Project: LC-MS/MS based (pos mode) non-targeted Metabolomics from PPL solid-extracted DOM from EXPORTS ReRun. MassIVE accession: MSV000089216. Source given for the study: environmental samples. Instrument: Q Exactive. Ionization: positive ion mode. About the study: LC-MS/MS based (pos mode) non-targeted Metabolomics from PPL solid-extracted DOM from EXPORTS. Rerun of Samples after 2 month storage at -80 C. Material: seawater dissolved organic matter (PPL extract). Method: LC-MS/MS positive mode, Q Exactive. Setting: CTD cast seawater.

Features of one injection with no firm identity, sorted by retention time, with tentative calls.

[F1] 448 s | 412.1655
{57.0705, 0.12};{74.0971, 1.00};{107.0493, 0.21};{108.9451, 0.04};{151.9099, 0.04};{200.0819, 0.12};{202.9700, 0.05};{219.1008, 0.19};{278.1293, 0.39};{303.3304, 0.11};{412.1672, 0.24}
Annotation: Ion formula C25H22N3O3+; adduct and structure open.

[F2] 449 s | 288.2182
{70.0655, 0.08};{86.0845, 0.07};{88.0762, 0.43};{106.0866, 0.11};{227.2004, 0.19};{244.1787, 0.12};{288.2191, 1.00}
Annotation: Ion formula probably C15H30NO4+. Confidence 0.57.
Peak formulas, by exact mass: 70.0655: C4H8N+; 88.0762: C4H10NO+; 106.0866: C4H12NO2+; 227.2004: C14H27O2+; 288.2191: C15H30NO4+ precursor

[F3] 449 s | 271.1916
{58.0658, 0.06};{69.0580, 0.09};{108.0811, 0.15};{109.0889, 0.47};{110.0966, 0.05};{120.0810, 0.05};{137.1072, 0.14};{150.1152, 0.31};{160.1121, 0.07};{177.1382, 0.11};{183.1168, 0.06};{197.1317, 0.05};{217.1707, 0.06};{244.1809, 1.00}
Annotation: Neutral losses: HCN to 244.1809. Tentative formulas, best first: C16H23N4+, score 0.72. Top candidate: [M+H]+ of C16H22N4. Under C16H23N4+: peaks explained: 244.1809 C15H22N3+, 217.1707 C14H21N2+, 183.1168 C14H15+, 177.1382 C11H17N2+, 160.1121 C11H14N+, 137.1072 C8H13N2+, 120.0810 C8H10N+, 110.0966 C7H12N+, 108.0811 C7H10N+, 58.0658 C3H8N+. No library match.

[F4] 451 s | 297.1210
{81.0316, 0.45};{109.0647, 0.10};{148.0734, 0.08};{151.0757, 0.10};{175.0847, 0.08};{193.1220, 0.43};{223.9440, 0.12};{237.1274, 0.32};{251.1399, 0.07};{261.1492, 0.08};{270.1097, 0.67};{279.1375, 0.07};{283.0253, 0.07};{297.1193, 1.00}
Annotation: Neutral losses: HCN to 270.1097. Small ions: 151.0757 C9H11O2+, 109.0647 C7H9O+. No formula scored well. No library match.

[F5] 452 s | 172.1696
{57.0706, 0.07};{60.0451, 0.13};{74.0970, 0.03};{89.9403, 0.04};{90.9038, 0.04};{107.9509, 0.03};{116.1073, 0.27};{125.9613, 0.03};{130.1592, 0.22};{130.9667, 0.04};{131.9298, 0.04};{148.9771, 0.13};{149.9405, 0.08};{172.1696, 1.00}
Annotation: Tentatively N,N-Dibutylacetamide, CCCCN(CCCC)C(C)=O (C10H21NO, [M+H]+). Likely class: Carboxylic acids and derivatives. Confidence 0.67.
Ranked candidates for C10H21NO [M+H]+: N,N-Dibutylacetamide, CCCCN(CCCC)C(C)=O 0.67; other 0.33
Peak formulas, by exact mass: 57.0706: C4H9+; 60.0451: C2H6NO+; 74.0970: C4H12N+; 116.1073: C6H14NO+; 130.1592: C8H20N+; 172.1696: C10H22NO+ precursor

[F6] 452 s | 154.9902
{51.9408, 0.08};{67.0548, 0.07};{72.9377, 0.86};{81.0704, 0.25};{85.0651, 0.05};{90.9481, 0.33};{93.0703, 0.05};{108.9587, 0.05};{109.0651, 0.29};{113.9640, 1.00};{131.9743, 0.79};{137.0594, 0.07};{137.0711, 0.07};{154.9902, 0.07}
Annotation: Likely inorganic or metal-containing ion. Confidence 0.80.

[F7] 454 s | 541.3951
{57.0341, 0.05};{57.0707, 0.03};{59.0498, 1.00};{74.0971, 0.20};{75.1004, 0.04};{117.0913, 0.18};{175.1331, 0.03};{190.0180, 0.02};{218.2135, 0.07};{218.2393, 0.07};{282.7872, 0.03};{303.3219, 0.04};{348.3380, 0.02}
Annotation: [M+H]+ of C27H56O10, probably PPG (9), CC(O)COC(C)COC(C)COC(C)COC(C)COC(C)COC(C)COC(C)COC(C)CO. Likely class: Organooxygen compounds. Confidence 0.71.
Ranked candidates for C27H56O10 [M+H]+: PPG (9), CC(O)COC(C)COC(C)COC(C)COC(C)COC(C)COC(C)COC(C)COC(C)CO 0.71; other 0.29
Peak formulas, by exact mass: 57.0341: C3H5O+; 59.0498: C3H7O+; 117.0913: C6H13O2+

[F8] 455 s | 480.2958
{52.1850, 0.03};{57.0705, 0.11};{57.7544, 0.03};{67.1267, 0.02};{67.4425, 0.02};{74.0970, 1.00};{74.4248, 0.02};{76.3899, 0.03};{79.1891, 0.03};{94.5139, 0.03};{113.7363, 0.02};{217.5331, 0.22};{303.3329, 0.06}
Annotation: Ion formula probably C26H42NO7+. Another ion of the same compound would help confirm this. Confidence 0.73.
Peak formulas, by exact mass: 57.0705: C4H9+; 74.0970: C4H12N+

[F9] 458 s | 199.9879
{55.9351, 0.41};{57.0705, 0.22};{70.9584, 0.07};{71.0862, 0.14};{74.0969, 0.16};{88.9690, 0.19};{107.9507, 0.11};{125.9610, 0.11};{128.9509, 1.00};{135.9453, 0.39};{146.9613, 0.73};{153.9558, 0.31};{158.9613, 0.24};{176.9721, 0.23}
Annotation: Likely inorganic or metal-containing ion. Confidence 0.80.

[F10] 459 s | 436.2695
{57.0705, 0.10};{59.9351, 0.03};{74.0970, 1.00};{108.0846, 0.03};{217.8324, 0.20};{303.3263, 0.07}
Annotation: Ion formula probably C24H38NO6+. This scan alone may not settle the call. Confidence 0.80.
Peak formulas, by exact mass: 57.0705: C4H9+; 74.0970: C4H12N+

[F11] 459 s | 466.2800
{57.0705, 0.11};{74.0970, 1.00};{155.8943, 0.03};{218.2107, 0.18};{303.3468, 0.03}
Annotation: Ion formula probably C25H40NO7+. Another ion of the same compound would help confirm this. Confidence 0.60.
Peak formulas, by exact mass: 57.0705: C4H9+; 74.0970: C4H12N+

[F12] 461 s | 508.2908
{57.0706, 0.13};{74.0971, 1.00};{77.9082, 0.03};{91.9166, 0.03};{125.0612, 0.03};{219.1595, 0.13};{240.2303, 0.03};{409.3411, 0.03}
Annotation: Ion formula probably C27H42NO8+. Confidence 0.73.
Peak formulas, by exact mass: 57.0706: C4H9+; 74.0971: C4H12N+; 219.1595: C11H23O4+

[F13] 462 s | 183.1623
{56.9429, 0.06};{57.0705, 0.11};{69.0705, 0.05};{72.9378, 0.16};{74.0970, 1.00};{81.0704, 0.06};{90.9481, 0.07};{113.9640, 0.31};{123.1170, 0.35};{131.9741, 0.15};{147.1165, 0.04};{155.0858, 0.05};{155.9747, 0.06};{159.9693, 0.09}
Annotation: Small ions: 123.1170 C9H15+, 74.0970 C4H12N+. No formula scored well. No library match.

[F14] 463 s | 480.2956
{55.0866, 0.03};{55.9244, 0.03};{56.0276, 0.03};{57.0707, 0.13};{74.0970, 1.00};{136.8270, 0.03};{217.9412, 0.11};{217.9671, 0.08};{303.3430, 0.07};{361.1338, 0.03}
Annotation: Ion formula probably C26H42NO7+. This scan alone may not settle the call. Confidence 0.70.
Peak formulas, by exact mass: 57.0707: C4H9+; 74.0970: C4H12N+

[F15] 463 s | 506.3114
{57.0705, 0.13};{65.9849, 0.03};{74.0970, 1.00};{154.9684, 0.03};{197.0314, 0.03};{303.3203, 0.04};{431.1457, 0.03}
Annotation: Ion formula probably C28H44NO7+. This scan alone may not settle the call. Confidence 0.77.
Peak formulas, by exact mass: 57.0705: C4H9+; 74.0970: C4H12N+

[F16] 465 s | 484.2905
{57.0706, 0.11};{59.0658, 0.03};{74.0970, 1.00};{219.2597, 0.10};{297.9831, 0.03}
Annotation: Ion formula probably C25H42NO8+. Confidence 0.54.
Peak formulas, by exact mass: 57.0706: C4H9+; 74.0970: C4H12N+

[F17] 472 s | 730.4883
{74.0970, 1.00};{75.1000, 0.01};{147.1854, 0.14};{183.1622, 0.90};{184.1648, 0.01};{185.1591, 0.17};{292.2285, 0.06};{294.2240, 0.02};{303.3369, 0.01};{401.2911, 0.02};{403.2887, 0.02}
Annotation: Tentative formulas, best first: C42H68NO9+, score 0.62. Top candidate: [M+H]+ of C42H67NO9. Under C42H68NO9+: main product ions: 292.2285 C18H30NO2+, 74.0970 C4H12N+. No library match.

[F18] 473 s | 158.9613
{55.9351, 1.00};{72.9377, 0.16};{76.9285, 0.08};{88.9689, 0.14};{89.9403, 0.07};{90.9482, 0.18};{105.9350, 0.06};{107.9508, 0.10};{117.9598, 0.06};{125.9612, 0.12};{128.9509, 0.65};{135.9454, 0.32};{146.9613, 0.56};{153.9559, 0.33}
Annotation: Likely inorganic or metal-containing ion. Confidence 0.80.

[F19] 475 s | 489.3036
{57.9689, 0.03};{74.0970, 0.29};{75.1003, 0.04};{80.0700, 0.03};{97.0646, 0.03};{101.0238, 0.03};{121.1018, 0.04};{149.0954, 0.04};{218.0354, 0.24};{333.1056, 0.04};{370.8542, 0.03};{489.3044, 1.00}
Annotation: Small ions: 121.1018 C9H13+, 101.0238 C4H5O3+, 97.0646 C6H9O+, 74.0970 C4H12N+. No formula scored well. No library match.

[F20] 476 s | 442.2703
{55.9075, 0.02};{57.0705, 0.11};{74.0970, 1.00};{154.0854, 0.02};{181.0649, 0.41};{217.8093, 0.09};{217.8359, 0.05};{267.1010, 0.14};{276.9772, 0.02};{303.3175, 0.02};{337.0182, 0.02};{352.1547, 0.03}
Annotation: Tentative formulas, best first: C25H36N3O4+, score 0.55. Top candidate: [M+H]+ of C25H35N3O4. Under C25H36N3O4+: assigned ions: 181.0649 C13H9O+, 74.0970 C4H12N+, 57.0705 C4H9+. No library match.

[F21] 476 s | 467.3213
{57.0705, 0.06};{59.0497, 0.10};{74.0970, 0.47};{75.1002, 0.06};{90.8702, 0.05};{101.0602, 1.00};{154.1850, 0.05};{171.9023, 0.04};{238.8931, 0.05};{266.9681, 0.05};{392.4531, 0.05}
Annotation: Small ions: 101.0602 C5H9O2+, 74.0970 C4H12N+, 59.0497 C3H7O+. No formula scored well. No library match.

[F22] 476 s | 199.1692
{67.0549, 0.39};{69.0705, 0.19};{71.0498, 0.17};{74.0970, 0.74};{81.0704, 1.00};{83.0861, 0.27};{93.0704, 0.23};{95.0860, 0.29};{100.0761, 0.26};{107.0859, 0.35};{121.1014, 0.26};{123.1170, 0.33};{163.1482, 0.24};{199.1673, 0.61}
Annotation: Neutral losses: 2 H2O to 163.1482. Small ions: 123.1170 C9H15+, 95.0860 C7H11+, 83.0861 C6H11+, 81.0704 C6H9+, 69.0705 C5H9+. No formula scored well. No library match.

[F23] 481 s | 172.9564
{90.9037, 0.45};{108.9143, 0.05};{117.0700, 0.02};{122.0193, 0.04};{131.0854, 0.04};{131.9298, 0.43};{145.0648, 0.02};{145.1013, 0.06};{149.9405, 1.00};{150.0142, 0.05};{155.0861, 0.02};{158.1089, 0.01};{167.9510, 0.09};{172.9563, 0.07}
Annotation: Likely inorganic or metal-containing ion. Confidence 0.80.

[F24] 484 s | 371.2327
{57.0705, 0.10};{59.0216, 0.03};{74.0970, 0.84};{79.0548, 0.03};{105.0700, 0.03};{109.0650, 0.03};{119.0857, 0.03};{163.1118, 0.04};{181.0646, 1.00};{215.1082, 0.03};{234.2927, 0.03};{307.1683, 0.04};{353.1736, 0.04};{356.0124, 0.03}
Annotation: Ion formula probably C22H31N2O3+. Confidence 0.76.
Peak formulas, by exact mass: 57.0705: C4H9+; 74.0970: C4H12N+; 181.0646: C13H9O+

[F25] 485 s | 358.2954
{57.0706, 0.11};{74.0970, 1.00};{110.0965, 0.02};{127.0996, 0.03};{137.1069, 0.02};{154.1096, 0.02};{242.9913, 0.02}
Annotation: Ion formula probably C20H40NO4+. Confidence 0.69.
Peak formulas, by exact mass: 57.0706: C4H9+; 74.0970: C4H12N+

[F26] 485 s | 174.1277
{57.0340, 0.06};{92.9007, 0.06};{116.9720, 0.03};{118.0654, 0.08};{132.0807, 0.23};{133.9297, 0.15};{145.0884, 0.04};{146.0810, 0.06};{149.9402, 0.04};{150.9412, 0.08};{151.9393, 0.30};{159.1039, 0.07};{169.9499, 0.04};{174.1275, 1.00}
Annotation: Ion formula C12H16N+; adduct and structure open.

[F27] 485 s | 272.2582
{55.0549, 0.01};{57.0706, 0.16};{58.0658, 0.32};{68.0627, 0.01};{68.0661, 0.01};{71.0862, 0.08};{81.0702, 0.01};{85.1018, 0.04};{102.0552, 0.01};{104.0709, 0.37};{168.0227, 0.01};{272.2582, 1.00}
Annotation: [M+H]+ of C16H33NO2; probably 2-(Dodecyldimethylammonio)acetate, CCCCCCCCCCCC[N+](C)(C)CC(=O)[O-] or a near isomer. Confidence 0.82.
Ranked candidates for C16H33NO2 [M+H]+: 2-(Dodecyldimethylammonio)acetate, CCCCCCCCCCCC[N+](C)(C)CC(=O)[O-] 0.82; other 0.18
Peak formulas, by exact mass: 57.0706: C4H9+; 58.0658: C3H8N+; 71.0862: C5H11+; 85.1018: C6H13+; 104.0709: C4H10NO2+; 272.2582: C16H34NO2+ precursor

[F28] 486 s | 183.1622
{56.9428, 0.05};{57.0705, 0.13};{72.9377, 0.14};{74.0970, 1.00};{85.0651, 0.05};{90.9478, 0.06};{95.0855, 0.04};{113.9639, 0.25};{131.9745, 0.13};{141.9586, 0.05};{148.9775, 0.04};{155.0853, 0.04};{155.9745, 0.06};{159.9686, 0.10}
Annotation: Small ions: 74.0970 C4H12N+. No formula scored well. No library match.

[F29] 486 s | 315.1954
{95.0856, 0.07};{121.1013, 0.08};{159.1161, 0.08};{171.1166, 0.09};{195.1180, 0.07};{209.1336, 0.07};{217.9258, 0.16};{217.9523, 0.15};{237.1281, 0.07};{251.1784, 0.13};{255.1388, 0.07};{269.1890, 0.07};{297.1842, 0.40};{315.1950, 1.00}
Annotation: Ion formula C20H27O3+; adduct and structure open. This scan alone may not settle the call.
